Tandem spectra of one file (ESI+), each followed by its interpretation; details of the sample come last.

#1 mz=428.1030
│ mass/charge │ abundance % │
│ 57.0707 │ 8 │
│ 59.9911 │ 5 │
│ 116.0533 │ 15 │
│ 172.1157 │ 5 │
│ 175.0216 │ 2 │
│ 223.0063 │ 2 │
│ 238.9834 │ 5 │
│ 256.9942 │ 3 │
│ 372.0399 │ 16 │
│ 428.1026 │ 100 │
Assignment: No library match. Ranked ion formulas (unconfirmed): C18H22NO9S+ (83% of fragment height). Small ions: 57.0707 C4H9+. Observed at 773 s.

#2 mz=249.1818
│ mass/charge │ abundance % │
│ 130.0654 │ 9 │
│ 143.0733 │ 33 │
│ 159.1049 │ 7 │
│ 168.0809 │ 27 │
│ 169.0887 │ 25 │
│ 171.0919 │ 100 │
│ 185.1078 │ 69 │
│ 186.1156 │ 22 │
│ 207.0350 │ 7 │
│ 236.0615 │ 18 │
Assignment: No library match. Formula: undetermined. Observed at 773 s.

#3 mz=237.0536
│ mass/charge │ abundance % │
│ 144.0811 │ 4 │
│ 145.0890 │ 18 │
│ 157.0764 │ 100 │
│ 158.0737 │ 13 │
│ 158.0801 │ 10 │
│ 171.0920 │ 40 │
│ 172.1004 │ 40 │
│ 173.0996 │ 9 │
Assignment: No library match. Formula: undetermined. Small ions: 157.0764 C10H9N2+. Observed at 774 s.

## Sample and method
Source given for the study: environmental samples
Sample: material: fracking fluid; method: amino acid targeted analysis
Project: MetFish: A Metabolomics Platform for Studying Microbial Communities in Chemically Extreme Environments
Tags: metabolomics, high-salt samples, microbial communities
